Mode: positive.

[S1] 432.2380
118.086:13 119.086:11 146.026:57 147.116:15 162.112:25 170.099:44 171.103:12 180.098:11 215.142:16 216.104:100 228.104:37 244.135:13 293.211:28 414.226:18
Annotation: Tentative composition C21H38NO6S+. RT 282 s.
Peak assignments: 414.226: C21H36NO5S+ loss of H2O; 244.135: C12H22NO2S+; 228.104: C11H18NO2S+; 216.104: C10H18NO2S+; 215.142: C15H19O+; 170.099: C9H16NS+; 162.112: C7H16NO3+; 147.116: C11H15+; 146.026: C5H8NO2S+; 119.086: C9H11+; 118.086: C5H12NO2+

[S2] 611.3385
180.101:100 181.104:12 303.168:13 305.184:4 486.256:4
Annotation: Ion C33H47N4O7+, likely [M+H]+ of C33H46N4O7; structure open. Likely class: Tetrapyrroles and derivatives. RT 283 s.
Peak assignments: 180.101: C10H14NO2+

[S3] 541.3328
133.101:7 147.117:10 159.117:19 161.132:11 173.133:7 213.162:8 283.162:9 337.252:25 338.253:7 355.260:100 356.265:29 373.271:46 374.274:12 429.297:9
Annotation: Ion C29H49O9+, likely [M+H]+ of C29H48O9; structure open. Some main peaks are unassigned, so the spectrum may be mixed. RT 284 s.

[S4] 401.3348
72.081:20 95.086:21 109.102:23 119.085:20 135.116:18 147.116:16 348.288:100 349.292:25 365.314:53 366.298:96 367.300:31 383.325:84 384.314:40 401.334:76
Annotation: Ion C22H45N2O4+, likely [M+H]+ of C22H44N2O4; structure open. RT 284 s.
Peak assignments: 401.334: precursor; 384.314: C22H42NO4+ loss of NH3; 383.325: C22H43N2O3+ loss of H2O; 366.298: C22H40NO3+ loss of H2O + NH3; 365.314: C22H41N2O2+ loss of 2 H2O; 348.288: C22H38NO2+ loss of 2 H2O + NH3; 147.116: C11H15+; 135.116: C10H15+; 119.085: C9H11+; 109.102: C8H13+; 95.086: C7H11+; 72.081: C4H10N+

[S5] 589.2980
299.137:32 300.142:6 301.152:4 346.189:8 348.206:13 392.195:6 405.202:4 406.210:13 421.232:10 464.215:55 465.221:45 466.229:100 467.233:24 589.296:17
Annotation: Ion C33H41N4O6+, likely [M+H]+ of C33H40N4O6; structure open. Likely class: Tetrapyrroles and derivatives. RT 286 s.
Possible structures for C33H40N4O6 [M+H]+ (probability): CC=C1C(=CC2=NC(=Cc3[nH]c(CC4NC(=O)C(CC)=C4C)c(C)c3CCC(=O)O)C(CCC(=O)O)=C2C)NC(=O)C1C (in silico): 0.13; not listed: 0.87
Peak assignments: 589.296: precursor; 466.229: C26H32N3O5+; 464.215: C26H30N3O5+; 406.210: C24H28N3O3+; 392.195: C23H26N3O3+; 348.206: C22H26N3O+; 346.189: C22H24N3O+

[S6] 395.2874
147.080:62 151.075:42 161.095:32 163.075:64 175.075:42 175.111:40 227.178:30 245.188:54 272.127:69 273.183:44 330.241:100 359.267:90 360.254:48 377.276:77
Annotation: Ion C22H39N2O4+, likely [M+H]+ of C22H38N2O4; structure open. This scan alone may not settle the call. RT 291 s.
Peak assignments: 377.276: C22H37N2O3+ loss of H2O; 360.254: C22H34NO3+ loss of H2O + NH3; 359.267: C22H35N2O2+ loss of 2 H2O; 330.241: C21H32NO2+ loss of CH7NO2; 273.183: C13H25N2O4+; 245.188: C17H25O+; 175.111: C12H15O+; 175.075: C11H11O2+; 163.075: C10H11O2+; 161.095: C11H13O+; 151.075: C9H11O2+; 147.080: C10H11O+

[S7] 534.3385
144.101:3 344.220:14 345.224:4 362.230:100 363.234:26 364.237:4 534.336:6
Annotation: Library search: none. Candidate ion formulas, none certain: C30H48NO7+ (86% of fragment height). The first would be C30H47NO7 as [M+H]+. If C30H48NO7+: assigned ions: 362.230 C21H32NO4+, 344.220 C21H30NO3+. RT 293 s.

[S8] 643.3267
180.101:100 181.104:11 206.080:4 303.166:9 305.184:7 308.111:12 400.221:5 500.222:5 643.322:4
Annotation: Ion C33H47N4O9+, likely [M+H]+ of C33H46N4O9; structure open. This scan alone may not settle the call. RT 293 s.
Peak assignments: 500.222: C27H34NO8+; 400.221: C22H30N3O4+; 180.101: C10H14NO2+

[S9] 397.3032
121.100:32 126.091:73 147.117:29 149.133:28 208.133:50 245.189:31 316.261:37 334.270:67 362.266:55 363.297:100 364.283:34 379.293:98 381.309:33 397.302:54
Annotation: Tentative composition C22H41N2O4+. RT 294 s.
Peak assignments: 397.302: precursor; 379.293: C22H39N2O3+ loss of H2O; 362.266: C22H36NO3+ loss of H2O + NH3; 334.270: C21H36NO2+ loss of CH5NO2; 316.261: C21H34NO+ loss of CH7NO3; 208.133: C12H18NO2+; 149.133: C11H17+; 147.117: C11H15+; 126.091: C7H12NO+; 121.100: C9H13+

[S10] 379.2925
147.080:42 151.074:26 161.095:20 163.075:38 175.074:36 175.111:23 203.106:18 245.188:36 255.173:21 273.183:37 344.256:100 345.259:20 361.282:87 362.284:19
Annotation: Tentative composition C22H39N2O3+. RT 296 s.
Peak assignments: 361.282: C22H37N2O2+ loss of H2O; 344.256: C22H34NO2+ loss of H2O + NH3; 245.188: C17H25O+; 203.106: C13H15O2+; 175.111: C12H15O+; 175.074: C11H11O2+; 163.075: C10H11O2+; 161.095: C11H13O+; 151.074: C9H11O2+; 147.080: C10H11O+

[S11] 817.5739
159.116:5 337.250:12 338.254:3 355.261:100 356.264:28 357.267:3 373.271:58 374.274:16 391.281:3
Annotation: Tentative composition C48H81O10+. RT 296 s.
Possible structures for C24H40O5 [2M+H]+ (probability): cholic acid, CC(CCC(=O)O)C1CCC2C3C(O)CC4CC(O)CCC4(C)C3CC(O)C12C: 0.30; not listed: 0.70
Peak assignments: 373.271: C24H37O3+; 355.261: C24H35O2+; 337.250: C24H33O+; 159.116: C12H15+

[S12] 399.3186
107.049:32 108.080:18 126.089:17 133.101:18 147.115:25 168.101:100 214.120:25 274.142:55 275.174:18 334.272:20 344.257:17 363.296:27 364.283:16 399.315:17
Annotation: Ion C22H43N2O4+, likely [M+H]+ of C22H42N2O4; structure open. This scan alone may not settle the call. RT 297 s.
Peak assignments: 364.283: C22H38NO3+ loss of H2O + NH3; 363.296: C22H39N2O2+ loss of 2 H2O; 334.272: C21H36NO2+ loss of CH7NO2; 168.101: C9H14NO2+; 147.115: C11H15+; 133.101: C10H13+; 126.089: C7H12NO+; 108.080: C7H10N+; 107.049: C7H7O+

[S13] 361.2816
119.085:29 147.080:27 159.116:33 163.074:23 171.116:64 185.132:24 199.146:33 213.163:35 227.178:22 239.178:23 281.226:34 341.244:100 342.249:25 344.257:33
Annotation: The ion is C22H37N2O2+. This scan alone may not settle the call. RT 299 s.
Peak assignments: 344.257: C22H34NO2+ loss of NH3; 281.226: C21H29+ loss of CH8N2O2; 227.178: C17H23+; 213.163: C16H21+; 185.132: C14H17+; 171.116: C13H15+; 163.074: C10H11O2+; 159.116: C12H15+; 147.080: C10H11O+; 119.085: C9H11+

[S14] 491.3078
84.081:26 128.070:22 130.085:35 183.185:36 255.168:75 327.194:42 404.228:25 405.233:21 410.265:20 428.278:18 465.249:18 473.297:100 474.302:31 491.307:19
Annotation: Tentative composition C27H43N2O6+. This scan alone may not settle the call. RT 301 s.
Peak assignments: 491.307: precursor; 473.297: C27H41N2O5+ loss of H2O; 428.278: C26H38NO4+ loss of CH5NO2; 405.233: C22H33N2O5+ loss of C5H10O; 255.168: C13H23N2O3+; 183.185: C11H23N2+; 130.085: C6H12NO2+; 128.070: C6H10NO2+; 84.081: C5H10N+

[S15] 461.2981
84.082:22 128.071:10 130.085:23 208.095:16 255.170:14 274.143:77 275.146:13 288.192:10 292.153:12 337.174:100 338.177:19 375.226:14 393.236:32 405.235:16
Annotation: Ion C26H41N2O5+, likely [M+H]+ of C26H40N2O5; structure open. RT 304 s.
Peak assignments: 405.235: C22H33N2O5+ loss of C4H8; 393.236: C21H33N2O5+ loss of C5H8; 375.226: C21H31N2O4+ loss of C5H10O; 337.174: C17H25N2O5+; 292.153: C16H22NO4+; 274.143: C16H20NO3+; 255.170: C13H23N2O3+; 208.095: C11H14NO3+; 130.085: C6H12NO2+; 128.071: C6H10NO2+; 84.082: C5H10N+

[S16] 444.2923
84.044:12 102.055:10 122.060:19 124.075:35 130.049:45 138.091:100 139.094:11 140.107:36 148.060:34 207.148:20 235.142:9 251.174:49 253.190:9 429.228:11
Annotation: Tentatively 2-(17-carboxyheptadecanoylamino)pentanedioic acid, O=C(O)CCCCCCCCCCCCCCCCC(=O)NC(CCC(=O)O)C(=O)O or a related isomer (C23H41NO7, [M+H]+). Likely class: Carboxylic acids and derivatives. RT 305 s.
Possible structures for C23H41NO7 [M+H]+ (probability): 2-(17-carboxyheptadecanoylamino)pentanedioic acid, O=C(O)CCCCCCCCCCCCCCCCC(=O)NC(CCC(=O)O)C(=O)O: 0.14; O=C(O)CCC(NC(=O)CCCCCCCC1OC1CCCCCCCCO)C(=O)O (in silico): 0.05; not listed: 0.81
Peak assignments: 148.060: C5H10NO4+; 140.107: C8H14NO+; 138.091: C8H12NO+; 130.049: C5H8NO3+; 124.075: C7H10NO+; 122.060: C7H8NO+; 102.055: C4H8NO2+; 84.044: C4H6NO+

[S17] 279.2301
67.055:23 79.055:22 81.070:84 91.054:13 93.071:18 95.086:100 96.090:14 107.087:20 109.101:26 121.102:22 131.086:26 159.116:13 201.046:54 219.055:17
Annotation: The ion is C18H31O2+. Likely class: Fatty Acyls. This scan alone may not settle the call. RT 308 s.
Peak assignments: 131.086: C10H11+; 121.102: C9H13+; 109.101: C8H13+; 107.087: C8H11+; 95.086: C7H11+; 93.071: C7H9+; 91.054: C7H7+; 81.070: C6H9+; 79.055: C6H7+; 67.055: C5H7+

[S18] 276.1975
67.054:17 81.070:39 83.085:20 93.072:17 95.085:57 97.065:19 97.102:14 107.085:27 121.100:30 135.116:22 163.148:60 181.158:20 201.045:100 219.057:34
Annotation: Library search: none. No formula scored well. Small ions: 97.102 C7H13+, 83.085 C6H11+. RT 309 s.

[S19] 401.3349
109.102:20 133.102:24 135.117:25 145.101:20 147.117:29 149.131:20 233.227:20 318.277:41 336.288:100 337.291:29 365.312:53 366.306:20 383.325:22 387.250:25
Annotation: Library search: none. Candidate ion formulas, none certain: C22H45N2O4+ (76% of fragment height). The first would be C22H44N2O4 as [M+H]+. If C22H45N2O4+: fragment formulas: 383.325 C22H43N2O3+, 365.312 C22H41N2O2+, 336.288 C21H38NO2+, 318.277 C21H36NO+, 149.131 C11H17+, 147.117 C11H15+, 145.101 C11H13+, 135.117 C10H15+, 133.102 C10H13+, 109.102 C8H13+. Mass differences fit H2O to 383.325, 2 H2O to 365.312. RT 311 s.

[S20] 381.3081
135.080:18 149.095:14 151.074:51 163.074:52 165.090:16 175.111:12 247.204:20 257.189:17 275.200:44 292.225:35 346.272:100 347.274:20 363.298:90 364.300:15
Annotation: Tentative composition C22H41N2O3+. RT 312 s.
Peak assignments: 363.298: C22H39N2O2+ loss of H2O; 346.272: C22H36NO2+ loss of H2O + NH3; 292.225: C18H30NO2+ loss of C4H11NO; 247.204: C17H27O+; 175.111: C12H15O+; 165.090: C10H13O2+; 163.074: C10H11O2+; 151.074: C9H11O2+; 149.095: C10H13O+; 135.080: C9H11O+

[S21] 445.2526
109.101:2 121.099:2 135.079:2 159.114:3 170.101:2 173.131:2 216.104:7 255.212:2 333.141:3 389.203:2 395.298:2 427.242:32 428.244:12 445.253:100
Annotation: Ion C24H38NaO6+, likely [M+Na]+ of C24H38O6; structure open. Likely class: Steroids and steroid derivatives. RT 314 s.
Peak assignments: 445.253: precursor; 427.242: C24H36NaO5+ loss of H2O; 255.212: C19H27+; 109.101: C8H13+

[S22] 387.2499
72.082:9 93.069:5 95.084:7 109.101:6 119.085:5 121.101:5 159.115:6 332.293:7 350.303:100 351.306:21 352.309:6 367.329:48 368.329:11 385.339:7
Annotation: The ion is C24H35O4+. This scan alone may not settle the call. Some main peaks are unassigned, so the spectrum may be mixed. RT 314 s.

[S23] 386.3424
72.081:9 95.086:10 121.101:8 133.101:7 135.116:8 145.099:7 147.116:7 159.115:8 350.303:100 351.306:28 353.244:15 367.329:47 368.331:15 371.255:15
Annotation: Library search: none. No formula scored well. Small ions: 95.086 C7H11+, 72.081 C4H10N+. RT 315 s.

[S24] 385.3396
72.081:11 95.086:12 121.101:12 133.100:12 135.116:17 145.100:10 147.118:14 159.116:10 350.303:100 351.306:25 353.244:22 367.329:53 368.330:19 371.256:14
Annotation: Tentative composition C22H45N2O3+. RT 317 s.
Peak assignments: 367.329: C22H43N2O2+ loss of H2O; 350.303: C22H40NO2+ loss of H2O + NH3; 159.116: C12H15+; 147.118: C11H15+; 145.100: C11H13+; 135.116: C10H15+; 133.100: C10H13+; 121.101: C9H13+; 95.086: C7H11+; 72.081: C4H10N+

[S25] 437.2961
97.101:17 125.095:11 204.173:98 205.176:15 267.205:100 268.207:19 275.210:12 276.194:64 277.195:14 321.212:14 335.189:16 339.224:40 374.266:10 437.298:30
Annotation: Tentative composition C27H42NaO3+. Another ion of the same compound would help confirm this. RT 319 s.
Peak assignments: 437.298: precursor; 97.101: C7H13+

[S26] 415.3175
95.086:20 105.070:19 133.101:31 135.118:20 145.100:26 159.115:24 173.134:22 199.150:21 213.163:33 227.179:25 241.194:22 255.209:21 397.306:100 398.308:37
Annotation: Likely trihydroxycholestanoic acid, CC(CCCC(C)C1CCC2C3C(O)CC4CC(O)CCC4(C)C3CC(O)C12C)C(=O)O or a close isomer (C27H46O5, [M+H-2H2O]+). Likely class: Steroids and steroid derivatives. RT 322 s.
Possible structures for C27H46O5 [M+H-2H2O]+ (probability): trihydroxycholestanoic acid, CC(CCCC(C)C1CCC2C3C(O)CC4CC(O)CCC4(C)C3CC(O)C12C)C(=O)O: 0.21; CC(CCCC(C)C1CC(O)C2C3C(O)CC4CC(O)CCC4(C)C3CCC12C)C(=O)O: 0.06; CCC1C(O)C2C(CC(O)C3(C)C(C(C)CC(C)C(=O)O)CCC23)C2(C)CCC(O)CC12: 0.04; not listed: 0.69
Peak assignments: 397.306: C27H41O2+ loss of H2O; 255.209: C19H27+; 241.194: C18H25+; 227.179: C17H23+; 213.163: C16H21+; 199.150: C15H19+; 173.134: C13H17+; 159.115: C12H15+; 145.100: C11H13+; 135.118: C10H15+; 133.101: C10H13+; 105.070: C8H9+; 95.086: C7H11+

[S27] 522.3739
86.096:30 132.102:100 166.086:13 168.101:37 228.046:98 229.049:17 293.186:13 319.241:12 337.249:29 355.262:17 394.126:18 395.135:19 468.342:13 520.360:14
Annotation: The ion is C30H52NO6+. RT 322 s.

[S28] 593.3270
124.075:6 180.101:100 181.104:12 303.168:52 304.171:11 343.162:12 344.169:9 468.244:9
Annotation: [M+H]+ of C33H44N4O6; best candidate, uncertain: Urobilinogen, CCC1=C(C)C(Cc2[nH]c(Cc3[nH]c(CC4NC(=O)C(C)=C4CC)c(C)c3CCC(=O)O)c(CCC(=O)O)c2C)NC1=O. Likely class: Tetrapyrroles and derivatives. This scan alone may not settle the call. RT 323 s.
Possible structures for C33H44N4O6 [M+H]+ (probability): Urobilinogen, CCC1=C(C)C(Cc2[nH]c(Cc3[nH]c(CC4NC(=O)C(C)=C4CC)c(C)c3CCC(=O)O)c(CCC(=O)O)c2C)NC1=O: 0.59; CCC1=C(C)C(Cc2[nH]c(Cc3[nH]c(CC4NC(=O)C(CC)=C4C)c(C)c3CCC(=O)O)c(CCC(=O)O)c2C)NC1=O: 0.05; not listed: 0.36
Peak assignments: 468.244: C26H34N3O5+; 180.101: C10H14NO2+; 124.075: C7H10NO+

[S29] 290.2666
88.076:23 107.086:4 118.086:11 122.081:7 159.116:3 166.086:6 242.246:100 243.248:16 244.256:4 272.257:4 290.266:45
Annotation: Ion C16H36NO3+, likely [M+H]+ of C16H35NO3; structure open. Likely class: Organonitrogen compounds. RT 324 s.
Possible structures for C16H35NO3 [M+H]+ (probability): N,N-bis(2-hydroxyethyl)dodecan-1-amine oxide, CCCCCCCCCCCC[N+]([O-])(CCO)CCO: 0.46; not listed: 0.54
Peak assignments: 290.266: precursor; 242.246: C15H32NO+ loss of CH4O2; 122.081: C4H12NO3+; 118.086: C5H12NO2+; 107.086: C8H11+; 88.076: C4H10NO+

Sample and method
Sample origin: Mus musculus
Mass spectrometer: maXis
Preparation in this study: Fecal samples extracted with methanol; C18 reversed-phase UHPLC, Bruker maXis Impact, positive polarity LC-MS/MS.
Sample metadata: material: feces; method: C18 RP-UHPLC, positive mode, maXis Impact; extract: methanol
Project: SEED Mouse Fecal
Repository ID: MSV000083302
